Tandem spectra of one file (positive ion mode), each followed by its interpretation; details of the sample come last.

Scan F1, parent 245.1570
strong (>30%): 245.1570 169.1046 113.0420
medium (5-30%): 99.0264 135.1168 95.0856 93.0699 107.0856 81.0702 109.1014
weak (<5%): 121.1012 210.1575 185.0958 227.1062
Ranked ion formulas (unconfirmed): C13H25O2S+ (score 0.87, explains 68%). Assuming C13H25O2S+: peaks explained: 169.1046 C10H17S+, 135.1168 C10H15+, 121.1012 C9H13+, 113.0420 C6H9S+, 109.1014 C8H13+, 107.0856 C8H11+, 99.0264 C5H7S+, 95.0856 C7H11+, 93.0699 C7H9+, 81.0702 C6H9+. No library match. Retention 461 s.

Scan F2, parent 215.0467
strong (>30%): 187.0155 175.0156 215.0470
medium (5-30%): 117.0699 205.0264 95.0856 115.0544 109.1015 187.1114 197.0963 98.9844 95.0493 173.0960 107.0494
C9H12O4P+; most likely C9H11O4P as [M+H]+. No structure assigned. Retention 461 s.
Peak assignments: 95.0493 C6H7O+; 95.0856 C7H11+; 98.9844 H4O4P+; 107.0494 C7H7O+; 115.0544 C9H7+ loss of H5O4P; 117.0699 C9H9+ loss of H3PO4; 175.0156 C6H8O4P+ loss of C3H4; 187.0155 C7H8O4P+ loss of C2H4; 215.0470 C9H12O4P+ (precursor)

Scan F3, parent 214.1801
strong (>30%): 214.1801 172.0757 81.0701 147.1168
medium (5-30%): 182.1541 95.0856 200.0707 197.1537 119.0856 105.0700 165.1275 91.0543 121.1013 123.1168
C12H24NO2+; most likely C12H23NO2 as [M+H]+. No structure assigned. Retention 466 s.
Peak assignments: 81.0701 C6H9+; 91.0543 C7H7+; 95.0856 C7H11+; 105.0700 C8H9+; 119.0856 C9H11+ loss of C3H13NO2; 121.1013 C9H13+ loss of C3H11NO2; 123.1168 C9H15+ loss of C3H9NO2; 147.1168 C11H15+ loss of CH9NO2; 165.1275 C11H17O+ loss of CH7NO; 182.1541 C11H20NO+ loss of CH4O; 197.1537 C12H21O2+ loss of NH3; 214.1801 C12H24NO2+ (precursor)

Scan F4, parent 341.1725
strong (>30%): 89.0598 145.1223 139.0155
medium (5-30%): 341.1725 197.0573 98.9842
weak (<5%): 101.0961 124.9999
Ion formula probably C14H30O7P+. Retention 467 s.
Peak assignments: 89.0598 C4H9O2+; 98.9842 H4O4P+; 101.0961 C6H13O+; 124.9999 C2H6O4P+; 139.0155 C3H8O4P+; 145.1223 C8H17O2+; 197.0573 C6H14O5P+; 341.1725 C14H30O7P+ (precursor)

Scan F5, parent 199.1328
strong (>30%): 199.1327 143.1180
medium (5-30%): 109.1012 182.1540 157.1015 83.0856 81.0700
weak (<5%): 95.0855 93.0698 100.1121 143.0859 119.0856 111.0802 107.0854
C11H19O3+; most likely C11H18O3 as [M+H]+. No structure assigned. Retention 467 s.

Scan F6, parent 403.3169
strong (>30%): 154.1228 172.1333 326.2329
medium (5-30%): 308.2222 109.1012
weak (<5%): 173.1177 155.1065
Ion formula probably C21H43N2O5+. This ion alone may not settle the call. Retention 469 s.
Peak assignments: 109.1012 C8H13+; 154.1228 C9H16NO+; 155.1065 C9H15O2+; 172.1333 C9H18NO2+; 173.1177 C9H17O3+; 308.2222 C18H30NO3+ loss of C3H13NO2; 326.2329 C18H32NO4+ loss of C3H11NO

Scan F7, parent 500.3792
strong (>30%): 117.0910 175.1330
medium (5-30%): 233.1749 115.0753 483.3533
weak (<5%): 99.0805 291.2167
Likely PPG (8), CC(O)COC(C)COC(C)COC(C)COC(C)COC(C)COC(C)COC(C)CO (C24H50O9, [M+NH4]+). Retention 476 s.
Structure candidates for C24H50O9 [M+NH4]+, most likely first: PPG (8), CC(O)COC(C)COC(C)COC(C)COC(C)COC(C)COC(C)COC(C)CO (77%); OCCCOCCCOCCCOCCCOCCCOCCCOCCCOCCCO (5%); CC(O)COC(C)COC(C)COC(C)COCC(C)OCC(C)OCC(C)OCC(C)O (4%); something else (14%)
Peak assignments: 99.0805 C6H11O+; 115.0753 C6H11O2+; 117.0910 C6H13O2+; 175.1330 C9H19O3+; 233.1749 C12H25O4+; 483.3533 C24H51O9+ loss of NH3

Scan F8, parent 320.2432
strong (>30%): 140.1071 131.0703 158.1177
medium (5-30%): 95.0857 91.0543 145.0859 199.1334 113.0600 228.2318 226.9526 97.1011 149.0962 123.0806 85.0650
Ion formula probably C16H34NO5+. This ion alone may not settle the call. Retention 480 s.
Peak assignments: 85.0650 C5H9O+; 91.0543 C7H7+; 95.0857 C7H11+; 97.1011 C7H13+; 113.0600 C6H9O2+; 123.0806 C8H11O+; 131.0703 C6H11O3+; 140.1071 C8H14NO+; 145.0859 C7H13O3+; 149.0962 C10H13O+; 158.1177 C8H16NO2+; 228.2318 C14H30NO+ loss of C2H4O4

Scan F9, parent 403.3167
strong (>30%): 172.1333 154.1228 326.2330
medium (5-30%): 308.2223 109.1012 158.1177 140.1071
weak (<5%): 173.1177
Ranked ion formulas (unconfirmed): C21H43N2O5+ (score 0.69, explains 100%). Assuming C21H43N2O5+: assigned ions: 326.2330 C18H32NO4+, 308.2223 C18H30NO3+, 173.1177 C9H17O3+, 172.1333 C9H18NO2+, 158.1177 C8H16NO2+, 154.1228 C9H16NO+, 140.1071 C8H14NO+, 109.1012 C8H13+. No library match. Retention 480 s.

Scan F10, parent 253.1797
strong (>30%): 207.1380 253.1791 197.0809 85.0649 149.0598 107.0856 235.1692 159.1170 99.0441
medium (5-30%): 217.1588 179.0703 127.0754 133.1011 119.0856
C15H25O3+; most likely C15H24O3 as [M+H]+. No structure assigned. Retention 482 s.
Peak assignments: 85.0649 C5H9O+; 99.0441 C5H7O2+; 107.0856 C8H11+; 119.0856 C9H11+; 127.0754 C7H11O2+; 133.1011 C10H13+; 159.1170 C12H15+ loss of C3H10O3; 207.1380 C13H19O2+ loss of C2H6O; 217.1588 C15H21O+ loss of 2 H2O; 235.1692 C15H23O2+ loss of H2O; 253.1791 C15H25O3+ (precursor)

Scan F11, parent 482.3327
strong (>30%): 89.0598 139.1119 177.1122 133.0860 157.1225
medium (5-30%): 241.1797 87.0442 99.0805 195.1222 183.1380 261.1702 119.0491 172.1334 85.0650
C23H48NO9+; most likely C23H44O9 as [M+NH4]+. No structure assigned. Retention 491 s.
Peak assignments: 85.0650 C5H9O+; 87.0442 C4H7O2+; 89.0598 C4H9O2+; 99.0805 C6H11O+; 119.0491 C8H7O+; 133.0860 C6H13O3+; 139.1119 C9H15O+; 157.1225 C9H17O2+; 172.1334 C9H18NO2+; 177.1122 C8H17O4+; 183.1380 C11H19O2+; 195.1222 C8H19O5+; 241.1797 C14H25O3+; 261.1702 C13H25O5+

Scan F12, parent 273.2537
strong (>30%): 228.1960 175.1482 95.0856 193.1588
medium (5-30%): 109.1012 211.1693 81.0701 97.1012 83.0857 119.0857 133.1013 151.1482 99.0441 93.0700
Precursor loses C2H7N to 228.1960. Small ions: 151.1482 C11H19+, 109.1012 C8H13+, 97.1012 C7H13+, 95.0856 C7H11+, 83.0857 C6H11+, 81.0701 C6H9+. Ranked ion formulas (unconfirmed): C15H33N2O2+ (score 0.17, explains 72%). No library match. Retention 501 s.

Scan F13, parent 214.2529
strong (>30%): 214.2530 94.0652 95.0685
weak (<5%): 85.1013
Composition C14H32N+; not identified further. Retention 504 s.

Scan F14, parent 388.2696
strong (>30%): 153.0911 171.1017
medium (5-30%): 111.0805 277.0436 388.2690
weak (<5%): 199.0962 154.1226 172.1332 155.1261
C20H38NO6+; most likely C20H34O6 as [M+NH4]+. No structure assigned. Retention 505 s.
Peak assignments: 111.0805 C7H11O+; 153.0911 C9H13O2+; 154.1226 C9H16NO+; 171.1017 C9H15O3+; 172.1332 C9H18NO2+; 199.0962 C10H15O4+; 388.2690 C20H38NO6+ (precursor)

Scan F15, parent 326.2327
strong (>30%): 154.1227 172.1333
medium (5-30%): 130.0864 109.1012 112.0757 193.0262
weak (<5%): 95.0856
C18H32NO4+; most likely C18H31NO4 as [M+H]+. No structure assigned. Retention 507 s.
Peak assignments: 95.0856 C7H11+; 109.1012 C8H13+; 112.0757 C6H10NO+; 130.0864 C6H12NO2+; 154.1227 C9H16NO+; 172.1333 C9H18NO2+

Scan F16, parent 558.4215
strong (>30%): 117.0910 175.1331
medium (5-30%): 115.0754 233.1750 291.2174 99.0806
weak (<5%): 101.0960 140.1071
[M+NH4]+ of C27H56O10; best candidate, uncertain: PPG (9), CC(O)COC(C)COC(C)COC(C)COC(C)COC(C)COC(C)COC(C)COC(C)CO. Retention 520 s.
Structure candidates for C27H56O10 [M+NH4]+, most likely first: PPG (9), CC(O)COC(C)COC(C)COC(C)COC(C)COC(C)COC(C)COC(C)COC(C)CO (67%); something else (33%)
Peak assignments: 99.0806 C6H11O+; 101.0960 C6H13O+; 115.0754 C6H11O2+; 117.0910 C6H13O2+; 175.1331 C9H19O3+; 233.1750 C12H25O4+; 291.2174 C15H31O5+

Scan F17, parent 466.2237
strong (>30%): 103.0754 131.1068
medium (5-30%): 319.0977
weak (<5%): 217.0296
Small ions: 131.1068 C7H15O2+, 103.0754 C5H11O2+. Ranked ion formulas (unconfirmed): C22H37NNaO6S+ (score 0.13, explains 94%). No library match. Retention 530 s.

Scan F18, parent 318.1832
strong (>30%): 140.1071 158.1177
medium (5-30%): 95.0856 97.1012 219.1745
Small ions: 158.1177 C8H16NO2+, 140.1071 C8H14NO+, 97.1012 C7H13+, 95.0856 C7H11+. No confident formula. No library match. Retention 543 s.

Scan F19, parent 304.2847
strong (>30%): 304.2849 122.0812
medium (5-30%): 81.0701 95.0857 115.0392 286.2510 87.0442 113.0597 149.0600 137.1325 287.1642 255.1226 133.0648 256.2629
Composition C17H38NO3+; not identified further. A better scan would help confirm this. Retention 546 s.
Structure candidates for C17H37NO3 [M+H]+, most likely first: N,N-bis(2-hydroxyethyl)tridecan-1-amine oxide, CCCCCCCCCCCCC[N+]([O-])(CCO)CCO (20%); something else (80%)
Peak assignments: 81.0701 C6H9+; 87.0442 C4H7O2+; 95.0857 C7H11+; 113.0597 C6H9O2+; 122.0812 C4H12NO3+; 137.1325 C10H17+; 256.2629 C16H34NO+ loss of CH4O2; 304.2849 C17H38NO3+ (precursor)

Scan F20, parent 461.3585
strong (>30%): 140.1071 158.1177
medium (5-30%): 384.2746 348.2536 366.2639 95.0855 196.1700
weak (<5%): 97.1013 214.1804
Ranked ion formulas (unconfirmed): C24H49N2O6+ (score 0.73, explains 96%). Assuming C24H49N2O6+: assigned ions: 384.2746 C21H38NO5+, 366.2639 C21H36NO4+, 348.2536 C21H34NO3+, 214.1804 C12H24NO2+, 196.1700 C12H22NO+, 158.1177 C8H16NO2+, 140.1071 C8H14NO+, 97.1013 C7H13+, 95.0855 C7H11+. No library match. Retention 548 s.

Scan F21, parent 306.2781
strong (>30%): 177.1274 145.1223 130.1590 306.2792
C20H36NO+; most likely C20H35NO as [M+H]+. No structure assigned. Class: Benzene and substituted derivatives. Retention 568 s.
Structure candidates for C20H35NO [M+H]+, most likely first: 2-tert-butyl-6-[(dibutylamino)methyl]-4-methylphenol, CCCCN(CCCC)Cc1cc(C)cc(C(C)(C)C)c1O (34%); 2-tert-butyl-4-[(dibutylamino)methyl]-6-methylphenol, CCCCN(CCCC)Cc1cc(C)c(O)c(C(C)(C)C)c1 (4%); something else (62%)
Peak assignments: 130.1590 C8H20N+; 177.1274 C12H17O+; 306.2792 C20H36NO+ (precursor)

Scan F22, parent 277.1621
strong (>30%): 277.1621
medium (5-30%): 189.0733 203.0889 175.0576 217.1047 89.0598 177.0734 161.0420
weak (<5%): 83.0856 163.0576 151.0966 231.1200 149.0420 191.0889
Ion formula probably C17H25OS+. A better scan would help confirm this. Retention 607 s.
Peak assignments: 83.0856 C6H11+; 149.0420 C9H9S+; 161.0420 C10H9S+; 163.0576 C10H11S+; 175.0576 C11H11S+; 177.0734 C11H13S+; 189.0733 C12H13S+ loss of C5H12O; 191.0889 C12H15S+ loss of C5H10O; 203.0889 C13H15S+ loss of C4H10O; 217.1047 C14H17S+ loss of C3H8O; 231.1200 C15H19S+ loss of C2H6O; 277.1621 C17H25OS+ (precursor)

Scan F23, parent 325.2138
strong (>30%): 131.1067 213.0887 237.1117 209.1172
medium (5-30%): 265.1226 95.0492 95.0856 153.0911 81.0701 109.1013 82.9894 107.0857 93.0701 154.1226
Small ions: 154.1226 C9H16NO+, 153.0911 C9H13O2+, 131.1067 C7H15O2+, 109.1013 C8H13+, 107.0857 C8H11+, 95.0856 C7H11+, 95.0492 C6H7O+, 93.0701 C7H9+, 81.0701 C6H9+. No confident formula. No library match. Retention 615 s.

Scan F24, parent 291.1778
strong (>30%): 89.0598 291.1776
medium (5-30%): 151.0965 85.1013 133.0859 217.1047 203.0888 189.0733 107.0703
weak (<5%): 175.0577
Ion formula probably C18H27OS+. A better scan would help confirm this. Much of the strong signal is not assigned to this ion. Retention 627 s.

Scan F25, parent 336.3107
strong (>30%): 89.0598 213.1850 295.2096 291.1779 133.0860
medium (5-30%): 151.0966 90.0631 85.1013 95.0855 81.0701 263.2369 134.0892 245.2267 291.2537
Tentatively Triethylene Glycol Monododecyl Ether, CCCCCCCCCCCCOCCOCCOCCO or a related isomer (C18H38O4, [M+NH4]+). Retention 627 s.

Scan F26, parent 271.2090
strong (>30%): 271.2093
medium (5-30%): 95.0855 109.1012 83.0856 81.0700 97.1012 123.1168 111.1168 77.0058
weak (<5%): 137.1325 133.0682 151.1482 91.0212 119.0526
C16H31OS+; most likely C16H30OS as [M+H]+. No structure assigned. Retention 628 s.
Peak assignments: 77.0058 C2H5OS+; 81.0700 C6H9+; 83.0856 C6H11+; 91.0212 C3H7OS+; 95.0855 C7H11+; 97.1012 C7H13+; 109.1012 C8H13+; 111.1168 C8H15+; 119.0526 C5H11OS+; 123.1168 C9H15+; 133.0682 C6H13OS+; 137.1325 C10H17+; 151.1482 C11H19+; 271.2093 C16H31OS+ (precursor)

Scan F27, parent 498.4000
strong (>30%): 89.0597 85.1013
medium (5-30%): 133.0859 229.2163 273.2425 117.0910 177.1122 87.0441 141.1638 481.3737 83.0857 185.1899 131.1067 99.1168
Tentatively CCCCCCCCCCCOCCOCCOCCOCCOCCOCCOCCO or a related isomer (C25H52O8, [M+NH4]+). Class: Organooxygen compounds. Retention 636 s.
Peak assignments: 83.0857 C6H11+; 85.1013 C6H13+; 87.0441 C4H7O2+; 89.0597 C4H9O2+; 99.1168 C7H15+; 117.0910 C6H13O2+; 131.1067 C7H15O2+; 133.0859 C6H13O3+; 141.1638 C10H21+; 177.1122 C8H17O4+; 185.1899 C12H25O+; 229.2163 C14H29O2+; 273.2425 C16H33O3+; 481.3737 C25H53O8+ loss of NH3

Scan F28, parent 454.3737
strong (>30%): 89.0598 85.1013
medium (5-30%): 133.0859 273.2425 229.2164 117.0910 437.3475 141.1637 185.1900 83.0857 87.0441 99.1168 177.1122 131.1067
Tentatively CCCCCCCCCCCOCCOCCOCCOCCOCCOCCO or a related isomer (C23H48O7, [M+NH4]+). Class: Organooxygen compounds. Retention 637 s.
Peak assignments: 83.0857 C6H11+; 85.1013 C6H13+; 87.0441 C4H7O2+; 89.0598 C4H9O2+; 99.1168 C7H15+; 117.0910 C6H13O2+; 131.1067 C7H15O2+; 133.0859 C6H13O3+; 141.1637 C10H21+; 177.1122 C8H17O4+; 185.1900 C12H25O+; 229.2164 C14H29O2+; 437.3475 C23H49O7+ loss of NH3

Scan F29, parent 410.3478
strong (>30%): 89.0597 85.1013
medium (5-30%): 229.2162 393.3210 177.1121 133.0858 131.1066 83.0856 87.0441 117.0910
Tentatively 2-[2-[2-[2-(2-undecoxyethoxy)ethoxy]ethoxy]ethoxy]ethanol, CCCCCCCCCCCOCCOCCOCCOCCOCCO or a related isomer (C21H44O6, [M+NH4]+). Retention 638 s.
Peak assignments: 83.0856 C6H11+; 85.1013 C6H13+; 87.0441 C4H7O2+; 117.0910 C6H13O2+; 131.1066 C7H15O2+; 393.3210 C21H45O6+ loss of NH3

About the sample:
Source given for the study: environmental samples
Mass spectrometer: Q Exactive
Study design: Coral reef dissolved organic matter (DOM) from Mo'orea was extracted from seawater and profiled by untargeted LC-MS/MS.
Material: seawater DOM (PPL extract)
Setting: coral reef, Mo'orea
Method: Q Exactive LC-MS/MS, PPL extract
Study: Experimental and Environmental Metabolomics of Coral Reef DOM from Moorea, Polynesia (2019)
